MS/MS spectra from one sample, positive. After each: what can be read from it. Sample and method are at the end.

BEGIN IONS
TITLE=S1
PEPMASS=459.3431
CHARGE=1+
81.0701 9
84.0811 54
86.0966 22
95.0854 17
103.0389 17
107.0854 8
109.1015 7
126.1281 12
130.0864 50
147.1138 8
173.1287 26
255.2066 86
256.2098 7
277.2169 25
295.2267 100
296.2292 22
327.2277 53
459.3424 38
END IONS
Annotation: Ion C24H47N2O6+, likely [M+H]+ of C24H46N2O6; structure open. Class: Carboxylic acids and derivatives. Estimated probability 0.73. Retention time: 189 s.
Annotated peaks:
459.3424 precursor
327.2277 C17H31N2O4+ loss of C7H16O2
295.2267 C18H31O3+ loss of C6H16N2O3
255.2066 C14H27N2O2+
173.1287 C8H17N2O2+
147.1138 C6H15N2O2+
130.0864 C6H12NO2+
126.1281 C8H16N+
109.1015 C8H13+
107.0854 C8H11+
103.0389 C4H7O3+
95.0854 C7H11+
86.0966 C5H12N+
84.0811 C5H10N+
81.0701 C6H9+

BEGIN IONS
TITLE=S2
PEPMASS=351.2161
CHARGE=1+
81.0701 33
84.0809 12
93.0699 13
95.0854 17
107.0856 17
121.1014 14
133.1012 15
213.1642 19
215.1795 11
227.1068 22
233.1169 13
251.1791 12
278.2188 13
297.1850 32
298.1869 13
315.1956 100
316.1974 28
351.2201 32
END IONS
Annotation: Mass differences fit 2 H2O to 315.1956, 3 H2O to 297.1850. Fragments with one fitting formula: 133.1012 C10H13+, 107.0856 C8H11+, 95.0854 C7H11+, 93.0699 C7H9+, 84.0809 C5H10N+, 81.0701 C6H9+. Formula: undetermined. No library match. Retention time: 184 s.

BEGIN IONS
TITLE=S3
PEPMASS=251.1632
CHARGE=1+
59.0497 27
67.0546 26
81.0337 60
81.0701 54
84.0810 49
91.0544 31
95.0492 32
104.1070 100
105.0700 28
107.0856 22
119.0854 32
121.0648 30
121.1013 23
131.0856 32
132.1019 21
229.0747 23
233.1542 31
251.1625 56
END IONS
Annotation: Fragments with one fitting formula: 131.0856 C10H11+, 119.0854 C9H11+, 107.0856 C8H11+, 105.0700 C8H9+, 104.1070 C5H14NO+, 91.0544 C7H7+, 84.0810 C5H10N+, 81.0701 C6H9+, 81.0337 C5H5O+, 67.0546 C5H7+, 59.0497 C3H7O+. Formula: undetermined. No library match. Retention time: 178 s.

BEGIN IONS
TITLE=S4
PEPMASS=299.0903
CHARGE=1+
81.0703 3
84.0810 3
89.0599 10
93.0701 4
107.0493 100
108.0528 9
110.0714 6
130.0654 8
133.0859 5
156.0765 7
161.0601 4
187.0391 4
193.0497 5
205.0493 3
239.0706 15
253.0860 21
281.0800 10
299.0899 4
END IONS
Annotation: Ion C17H15O5+, likely [M+H]+ of C17H14O5; structure open. Estimated probability 0.87. Retention time: 180 s.
Possible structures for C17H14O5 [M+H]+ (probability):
O=C1C=C(c2ccc(O)cc2O)C(Cc2ccc(O)cc2)O1 (50%)
Eutypoid D, O=C1OCC(Cc2ccc(O)cc2)=C1c1cc(O)cc(O)c1 (4%)
O=C(O)C=C1c2ccc(O)cc2OC1Cc1ccc(O)cc1 (4%)
other (42%)
Annotated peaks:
299.0899 precursor
281.0800 C17H13O4+ loss of H2O
253.0860 C16H13O3+ loss of CH2O2
239.0706 C15H11O3+ loss of C2H4O2
193.0497 C10H9O4+ loss of C7H6O
107.0493 C7H7O+ loss of C10H8O4

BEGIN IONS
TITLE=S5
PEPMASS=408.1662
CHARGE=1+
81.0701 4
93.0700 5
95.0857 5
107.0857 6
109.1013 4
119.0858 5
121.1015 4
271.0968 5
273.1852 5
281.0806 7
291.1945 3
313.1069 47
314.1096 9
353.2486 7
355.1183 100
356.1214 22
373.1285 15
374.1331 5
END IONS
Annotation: Ion C20H26NO8+, likely [M+NH4]+ of C20H22O8; structure open. Estimated probability 0.72. Retention time: 184 s.
Possible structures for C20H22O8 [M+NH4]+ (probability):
COc1cc(CCC(=O)O)cc(-c2cc(CCC(=O)O)cc(OC)c2O)c1O (43%)
COc1ccc(-c2c(C(=O)O)cc(OC)c(OC)c2OC)c(CCC(=O)O)c1 (5%)
other (52%)
Annotated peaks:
373.1285 C20H21O7+ loss of H2O + NH3
355.1183 C20H19O6+ loss of 2 H2O + NH3
313.1069 C18H17O5+ loss of C2H9NO3
281.0806 C17H13O4+ loss of C3H13NO4
273.1852 C18H25O2+ loss of C2HNO6
271.0968 C16H15O4+ loss of C4H11NO4
119.0858 C9H11+
109.1013 C8H13+
107.0857 C8H11+
95.0857 C7H11+
93.0700 C7H9+

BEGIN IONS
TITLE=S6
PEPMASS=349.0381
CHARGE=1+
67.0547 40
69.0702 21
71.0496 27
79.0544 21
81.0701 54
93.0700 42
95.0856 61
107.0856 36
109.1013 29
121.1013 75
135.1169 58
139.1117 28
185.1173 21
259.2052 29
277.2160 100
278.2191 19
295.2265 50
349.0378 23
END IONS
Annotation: Fragments with one fitting formula: 135.1169 C10H15+, 109.1013 C8H13+, 107.0856 C8H11+, 95.0856 C7H11+, 93.0700 C7H9+, 81.0701 C6H9+, 79.0544 C6H7+, 71.0496 C4H7O+, 69.0702 C5H9+, 67.0547 C5H7+. Formula: undetermined. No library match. Retention time: 187 s.

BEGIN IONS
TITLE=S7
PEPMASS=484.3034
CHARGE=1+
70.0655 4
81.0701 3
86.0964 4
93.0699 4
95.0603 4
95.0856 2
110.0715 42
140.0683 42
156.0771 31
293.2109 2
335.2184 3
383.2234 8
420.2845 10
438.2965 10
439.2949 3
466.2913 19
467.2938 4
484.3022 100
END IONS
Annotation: Ion formula probably C24H42N3O7+. A better scan would help confirm this. Estimated probability 0.70. Retention time: 181 s.
Annotated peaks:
484.3022 precursor
466.2913 C24H40N3O6+ loss of H2O
438.2965 C23H40N3O5+ loss of CH2O2
420.2845 C23H38N3O4+ loss of CH2O2 + H2O
335.2184 C15H31N2O6+ loss of C9H11NO
293.2109 C18H29O3+ loss of C6H13N3O4
156.0771 C6H10N3O2+
110.0715 C5H8N3+
95.0856 C7H11+
95.0603 C5H7N2+
93.0699 C7H9+
86.0964 C5H12N+
81.0701 C6H9+
70.0655 C4H8N+

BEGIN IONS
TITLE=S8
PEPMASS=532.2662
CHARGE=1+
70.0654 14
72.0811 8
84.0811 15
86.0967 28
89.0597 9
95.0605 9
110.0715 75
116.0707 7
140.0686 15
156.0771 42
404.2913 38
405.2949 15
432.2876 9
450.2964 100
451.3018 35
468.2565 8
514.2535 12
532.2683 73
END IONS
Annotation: Fragments with one fitting formula: 116.0707 C5H10NO2+, 95.0605 C5H7N2+, 89.0597 C4H9O2+, 86.0967 C5H12N+, 84.0811 C5H10N+, 72.0811 C4H10N+, 70.0654 C4H8N+. Formula: undetermined. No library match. Retention time: 183 s.

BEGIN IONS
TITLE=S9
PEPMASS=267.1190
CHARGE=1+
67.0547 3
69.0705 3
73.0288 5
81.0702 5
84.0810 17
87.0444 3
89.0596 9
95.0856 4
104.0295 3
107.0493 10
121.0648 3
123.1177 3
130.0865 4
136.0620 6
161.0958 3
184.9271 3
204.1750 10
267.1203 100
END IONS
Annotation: Fragments with one fitting formula: 123.1177 C9H15+, 95.0856 C7H11+, 89.0596 C4H9O2+, 87.0444 C4H7O2+, 81.0702 C6H9+, 73.0288 C3H5O2+, 69.0705 C5H9+, 67.0547 C5H7+. Formula: undetermined. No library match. Retention time: 181 s.

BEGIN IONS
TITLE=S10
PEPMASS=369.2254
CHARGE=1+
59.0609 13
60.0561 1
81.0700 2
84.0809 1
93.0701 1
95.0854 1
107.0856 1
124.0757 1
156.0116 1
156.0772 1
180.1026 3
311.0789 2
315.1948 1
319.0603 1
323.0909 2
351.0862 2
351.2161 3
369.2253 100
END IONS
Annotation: Mass differences fit H2O to 351.2161. Candidate ion formulas, none certain: C16H29N6O4+, score 0.55. If right, neutral C16H28N6O4, [M+H]+. If C16H29N6O4+: peaks explained: 351.2161 C16H27N6O3+, 315.1948 C16H23N6O+, 180.1026 C10H14NO2+, 156.0772 C6H10N3O2+, 124.0757 C7H10NO+, 107.0856 C8H11+, 95.0854 C7H11+, 93.0701 C7H9+, 84.0809 C5H10N+, 81.0700 C6H9+, 59.0609 C2H7N2+. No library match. Retention time: 188 s.

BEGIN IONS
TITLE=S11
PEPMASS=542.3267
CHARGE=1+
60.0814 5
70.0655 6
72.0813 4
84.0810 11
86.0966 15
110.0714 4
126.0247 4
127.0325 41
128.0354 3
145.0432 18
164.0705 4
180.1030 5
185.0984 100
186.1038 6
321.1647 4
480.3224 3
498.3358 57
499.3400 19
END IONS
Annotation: Mass differences fit CO2 to 498.3358. Fragments with one fitting formula: 86.0966 C5H12N+, 84.0810 C5H10N+, 70.0655 C4H8N+, 60.0814 C3H10N+. Formula: undetermined. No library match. Retention time: 185 s.

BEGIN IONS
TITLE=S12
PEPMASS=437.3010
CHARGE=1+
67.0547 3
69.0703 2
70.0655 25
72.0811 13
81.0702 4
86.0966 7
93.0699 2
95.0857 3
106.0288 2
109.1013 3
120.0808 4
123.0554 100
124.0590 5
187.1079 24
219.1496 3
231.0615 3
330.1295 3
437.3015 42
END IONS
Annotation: Candidate ion formulas, none certain: C24H41N2O5+, score 0.62. If C24H41N2O5+: assigned ions: 187.1079 C8H15N2O3+, 123.0554 C6H7N2O+, 120.0808 C8H10N+, 86.0966 C5H12N+, 81.0702 C6H9+, 72.0811 C4H10N+, 70.0655 C4H8N+. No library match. Retention time: 179 s.

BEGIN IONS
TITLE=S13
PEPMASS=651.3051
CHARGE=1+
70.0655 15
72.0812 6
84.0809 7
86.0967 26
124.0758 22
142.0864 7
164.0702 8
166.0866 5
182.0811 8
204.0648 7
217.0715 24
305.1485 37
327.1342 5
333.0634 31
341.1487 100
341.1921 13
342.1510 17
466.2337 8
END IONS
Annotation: Ion formula probably C34H43N4O9+. A better scan would help confirm this. Estimated probability 0.61. Retention time: 186 s.
Annotated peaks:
466.2337 C26H32N3O5+ loss of C8H11NO4
341.1487 C19H21N2O4+
327.1342 C18H19N2O4+
305.1485 C16H21N2O4+
204.0648 C11H10NO3+
182.0811 C9H12NO3+
166.0866 C9H12NO2+
164.0702 C9H10NO2+
142.0864 C7H12NO2+
124.0758 C7H10NO+
86.0967 C5H12N+
84.0809 C5H10N+
72.0812 C4H10N+
70.0655 C4H8N+

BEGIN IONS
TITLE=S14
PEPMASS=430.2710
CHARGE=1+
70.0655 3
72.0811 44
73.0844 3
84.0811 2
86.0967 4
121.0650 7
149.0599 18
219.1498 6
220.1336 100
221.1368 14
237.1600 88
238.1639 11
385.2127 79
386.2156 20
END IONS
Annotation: Mass differences fit C2H7N to 385.2127. Fragments with one fitting formula: 72.0811 C4H10N+. Candidate ion formulas, none certain: C24H36N3O4+, score 0.31. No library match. Retention time: 180 s.

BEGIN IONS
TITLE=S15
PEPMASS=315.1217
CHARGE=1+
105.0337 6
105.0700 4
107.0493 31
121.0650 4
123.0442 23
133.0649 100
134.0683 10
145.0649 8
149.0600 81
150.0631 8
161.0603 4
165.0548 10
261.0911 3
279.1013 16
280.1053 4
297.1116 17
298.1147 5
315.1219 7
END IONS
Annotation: Tentatively 6-Hydroxyenterolactone, O=C1OCC(Cc2cccc(O)c2)C1Cc1cc(O)ccc1O or a related isomer (C18H18O5, [M+H]+). Class: Furanoid lignans. Estimated probability 0.52. Retention time: 183 s.
Possible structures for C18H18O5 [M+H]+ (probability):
5-Hydroxyenterolactone, O=C1OCC(Cc2cccc(O)c2)C1Cc1cc(O)cc(O)c1 (26%)
4'-Hydroxyenterolactone, O=C1OCC(Cc2ccc(O)c(O)c2)C1Cc1cccc(O)c1 (10%)
4-Hydroxyenterolactone, O=C1OCC(Cc2cccc(O)c2)C1Cc1ccc(O)c(O)c1 (8%)
6'-Hydroxyenterolactone, O=C1OCC(Cc2cc(O)ccc2O)C1Cc1cccc(O)c1 (4%)
6-Hydroxyenterolactone, O=C1OCC(Cc2cccc(O)c2)C1Cc1cc(O)ccc1O (4%)
other (48%)
Annotated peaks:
315.1219 precursor
297.1116 C18H17O4+ loss of H2O
279.1013 C18H15O3+ loss of 2 H2O
165.0548 C9H9O3+ loss of C9H10O2
161.0603 C10H9O2+ loss of C8H10O3
149.0600 C9H9O2+ loss of C9H10O3
145.0649 C10H9O+ loss of C8H10O4
133.0649 C9H9O+ loss of C9H10O4
123.0442 C7H7O2+ loss of C11H12O3
121.0650 C8H9O+ loss of C10H10O4
107.0493 C7H7O+
105.0700 C8H9+
105.0337 C7H5O+

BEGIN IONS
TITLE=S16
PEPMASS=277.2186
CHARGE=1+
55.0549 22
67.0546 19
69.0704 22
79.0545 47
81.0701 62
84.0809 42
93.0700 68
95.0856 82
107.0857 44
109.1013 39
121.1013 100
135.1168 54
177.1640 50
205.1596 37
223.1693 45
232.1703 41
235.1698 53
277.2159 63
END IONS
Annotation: Fragments with one fitting formula: 69.0704 C5H9+, 67.0546 C5H7+, 55.0549 C4H7+. Formula: undetermined. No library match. Retention time: 184 s.

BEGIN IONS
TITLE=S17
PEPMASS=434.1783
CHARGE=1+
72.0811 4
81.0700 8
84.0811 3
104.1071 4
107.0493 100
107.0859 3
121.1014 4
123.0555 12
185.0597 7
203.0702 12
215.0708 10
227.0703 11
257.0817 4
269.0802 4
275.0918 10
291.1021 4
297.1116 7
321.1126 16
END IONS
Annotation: Ion formula probably C22H28NO8+. A better scan would help confirm this. Estimated probability 0.68. Retention time: 182 s.
Annotated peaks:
321.1126 C20H17O4+ loss of C2H11NO4
297.1116 C18H17O4+ loss of C4H11NO4
275.0918 C15H15O5+ loss of C7H13NO3
269.0802 C16H13O4+ loss of C6H15NO4
227.0703 C14H11O3+
215.0708 C13H11O3+
203.0702 C12H11O3+
185.0597 C12H9O2+
107.0493 C7H7O+
81.0700 C6H9+

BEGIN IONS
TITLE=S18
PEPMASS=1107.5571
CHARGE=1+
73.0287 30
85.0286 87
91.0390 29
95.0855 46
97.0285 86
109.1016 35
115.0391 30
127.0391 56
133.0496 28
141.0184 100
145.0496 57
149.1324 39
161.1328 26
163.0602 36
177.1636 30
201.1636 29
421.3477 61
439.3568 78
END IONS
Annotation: Tentatively CC1(C)CC2C3=CCC4C5(C)CCC(OC6OC(C(=O)O)C(O)C(O)C6OC6OC(CO)C(O)C(O)C6OC6OC(CO)C(O)C(O)C6O)C(C)(CO)C5CCC4(C)C3(C)CCC2(C)C(OC2OCC(O)C(O)C2O)C1O or a related isomer (C53H86O24, [M+H]+). Class: Prenol lipids. Estimated probability 0.53. Retention time: 182 s.
Possible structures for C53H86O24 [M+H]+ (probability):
Soyasaponin A2, CC1(C)CC2C3=CCC4C5(C)CCC(OC6OC(C(=O)O)C(O)C(O)C6OC6OC(CO)C(O)C(O)C6O)C(C)(CO)C5CCC4(C)C3(C)CCC2(C)C(OC2OCC(O)C(OC3OC(CO)C(O)C(O)C3O)C2O)C1O (30%)
CC1(C)CC2C3=CCC4C5(C)CCC(OC6OC(C(=O)O)C(O)C(O)C6OC6OC(CO)C(O)C(O)C6O)C(C)(CO)C5CCC4(C)C3(C)CCC2(C)C(OC2OCC(O)C(O)C2OC2OC(CO)C(O)C(O)C2O)C1O (12%)
CC1(C)CC2C3=CCC4C5(C)CCC(OC6OC(C(=O)O)C(O)C(O)C6OC6OC(CO)C(O)C(O)C6OC6OC(CO)C(O)C(O)C6O)C(C)(CO)C5CCC4(C)C3(C)CCC2(C)C(OC2OCC(O)C(O)C2O)C1O (6%)
CC1(C)CC(O)C2(CO)C(O)CC3(C)C(=CCC4C5(C)CCC(OC6OC(C(=O)O)C(O)C(OC7OCC(O)C(O)C7OC7OC(CO)C(O)C(O)C7O)C6OC6OC(CO)C(O)C(O)C6O)C(C)(C)C5CCC43C)C2C1 (6%)
other (46%)
Annotated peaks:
439.3568 C30H47O2+
421.3477 C30H45O+
201.1636 C15H21+
177.1636 C13H21+
163.0602 C6H11O5+
161.1328 C12H17+
149.1324 C11H17+
145.0496 C6H9O4+
141.0184 C6H5O4+
133.0496 C5H9O4+
127.0391 C6H7O3+
115.0391 C5H7O3+
109.1016 C8H13+
97.0285 C5H5O2+
95.0855 C7H11+
91.0390 C3H7O3+
85.0286 C4H5O2+
73.0287 C3H5O2+

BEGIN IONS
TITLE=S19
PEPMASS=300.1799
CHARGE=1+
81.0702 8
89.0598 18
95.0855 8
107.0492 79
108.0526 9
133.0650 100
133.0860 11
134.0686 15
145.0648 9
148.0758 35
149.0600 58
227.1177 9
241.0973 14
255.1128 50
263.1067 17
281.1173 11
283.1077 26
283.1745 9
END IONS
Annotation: Ion formula probably C15H26NO5+. Estimated probability 0.80. Retention time: 185 s.
Annotated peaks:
149.0600 C9H9O2+ loss of C6H17NO3
148.0758 C9H10NO+ loss of C6H16O4
145.0648 C10H9O+ loss of C5H17NO4
133.0860 C6H13O3+ loss of C9H13NO2
133.0650 C9H9O+ loss of C6H17NO4
107.0492 C7H7O+ loss of C8H19NO4
95.0855 C7H11+
89.0598 C4H9O2+
81.0702 C6H9+

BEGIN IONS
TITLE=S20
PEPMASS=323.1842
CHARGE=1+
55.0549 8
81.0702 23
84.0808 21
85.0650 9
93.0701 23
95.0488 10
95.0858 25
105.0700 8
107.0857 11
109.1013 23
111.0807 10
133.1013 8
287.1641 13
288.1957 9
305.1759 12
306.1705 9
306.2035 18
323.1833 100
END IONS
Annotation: Mass differences fit 2 H2O to 287.1641. Fragments with one fitting formula: 133.1013 C10H13+, 109.1013 C8H13+, 107.0857 C8H11+, 105.0700 C8H9+, 95.0858 C7H11+, 93.0701 C7H9+, 85.0650 C5H9O+, 84.0808 C5H10N+, 81.0702 C6H9+, 55.0549 C4H7+. Formula: undetermined. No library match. Retention time: 184 s.

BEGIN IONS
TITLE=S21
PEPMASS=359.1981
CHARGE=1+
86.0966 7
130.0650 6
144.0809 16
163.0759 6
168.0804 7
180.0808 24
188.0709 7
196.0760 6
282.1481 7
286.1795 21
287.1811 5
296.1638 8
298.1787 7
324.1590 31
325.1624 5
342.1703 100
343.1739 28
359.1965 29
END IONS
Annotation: Ion C20H27N2O4+, likely [M+H]+ of C20H26N2O4; structure open. Estimated probability 0.79. Retention time: 180 s.
Possible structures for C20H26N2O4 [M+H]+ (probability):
O=C(O)CCCCCCCC1NC(C(=O)O)Cc2c1[nH]c1ccccc21 (in silico) (17%)
other (83%)
Annotated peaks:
359.1965 precursor
342.1703 C20H24NO4+ loss of NH3
324.1590 C20H22NO3+ loss of H2O + NH3
298.1787 C19H24NO2+ loss of CH3NO2
296.1638 C19H22NO2+ loss of CH5NO2
286.1795 C18H24NO2+ loss of C2H3NO2
282.1481 C18H20NO2+ loss of C2H7NO2
196.0760 C13H10NO+ loss of C7H17NO3
188.0709 C11H10NO2+ loss of C9H17NO2
180.0808 C13H10N+ loss of C7H17NO4
168.0804 C12H10N+ loss of C8H17NO4
163.0759 C10H11O2+ loss of C10H16N2O2
144.0809 C10H10N+
130.0650 C9H8N+
86.0966 C5H12N+

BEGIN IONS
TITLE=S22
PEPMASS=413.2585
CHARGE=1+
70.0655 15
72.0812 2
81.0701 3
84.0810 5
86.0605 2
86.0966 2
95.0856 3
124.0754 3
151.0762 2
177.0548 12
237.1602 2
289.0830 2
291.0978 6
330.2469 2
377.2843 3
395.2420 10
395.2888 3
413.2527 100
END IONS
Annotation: Fragments with one fitting formula: 151.0762 C9H11O2+, 95.0856 C7H11+, 86.0966 C5H12N+, 86.0605 C4H8NO+, 84.0810 C5H10N+, 81.0701 C6H9+, 72.0812 C4H10N+, 70.0655 C4H8N+. Formula: undetermined. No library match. Retention time: 179 s.

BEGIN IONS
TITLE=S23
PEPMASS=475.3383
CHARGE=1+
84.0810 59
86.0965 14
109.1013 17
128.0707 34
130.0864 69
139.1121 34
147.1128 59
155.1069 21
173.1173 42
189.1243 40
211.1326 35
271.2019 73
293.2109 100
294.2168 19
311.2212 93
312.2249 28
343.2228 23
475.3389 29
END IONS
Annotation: Ion formula probably C24H47N2O7+. Estimated probability 0.59. Retention time: 183 s.
Annotated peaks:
475.3389 precursor
343.2228 C17H31N2O5+ loss of C7H16O2
311.2212 C18H31O4+ loss of C6H16N2O3
271.2019 C14H27N2O3+
211.1326 C12H19O3+
189.1243 C8H17N2O3+
173.1173 C9H17O3+
155.1069 C9H15O2+
147.1128 C6H15N2O2+
139.1121 C9H15O+
130.0864 C6H12NO2+
128.0707 C6H10NO2+
109.1013 C8H13+
86.0965 C5H12N+
84.0810 C5H10N+

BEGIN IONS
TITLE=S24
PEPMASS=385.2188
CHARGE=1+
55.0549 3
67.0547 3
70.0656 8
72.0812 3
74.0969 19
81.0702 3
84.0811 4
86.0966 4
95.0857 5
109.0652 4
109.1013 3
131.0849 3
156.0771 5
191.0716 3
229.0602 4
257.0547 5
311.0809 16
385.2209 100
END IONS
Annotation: Fragments with one fitting formula: 131.0849 C10H11+, 109.1013 C8H13+, 109.0652 C7H9O+, 95.0857 C7H11+, 86.0966 C5H12N+, 84.0811 C5H10N+, 81.0702 C6H9+, 74.0969 C4H12N+, 72.0812 C4H10N+, 70.0656 C4H8N+, 67.0547 C5H7+, 55.0549 C4H7+. Formula: undetermined. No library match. Retention time: 186 s.

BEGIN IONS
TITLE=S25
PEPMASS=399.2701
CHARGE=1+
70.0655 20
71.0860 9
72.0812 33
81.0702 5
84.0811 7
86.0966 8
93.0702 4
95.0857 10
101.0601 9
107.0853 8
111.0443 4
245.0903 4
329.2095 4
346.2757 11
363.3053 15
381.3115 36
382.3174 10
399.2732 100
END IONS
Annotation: Fragments with one fitting formula: 107.0853 C8H11+, 101.0601 C5H9O2+, 95.0857 C7H11+, 93.0702 C7H9+, 86.0966 C5H12N+, 84.0811 C5H10N+, 81.0702 C6H9+, 72.0812 C4H10N+, 71.0860 C5H11+, 70.0655 C4H8N+. Formula: undetermined. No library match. Retention time: 178 s.

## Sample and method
Source: Mus musculus
Instrument: Q Exactive
Preparation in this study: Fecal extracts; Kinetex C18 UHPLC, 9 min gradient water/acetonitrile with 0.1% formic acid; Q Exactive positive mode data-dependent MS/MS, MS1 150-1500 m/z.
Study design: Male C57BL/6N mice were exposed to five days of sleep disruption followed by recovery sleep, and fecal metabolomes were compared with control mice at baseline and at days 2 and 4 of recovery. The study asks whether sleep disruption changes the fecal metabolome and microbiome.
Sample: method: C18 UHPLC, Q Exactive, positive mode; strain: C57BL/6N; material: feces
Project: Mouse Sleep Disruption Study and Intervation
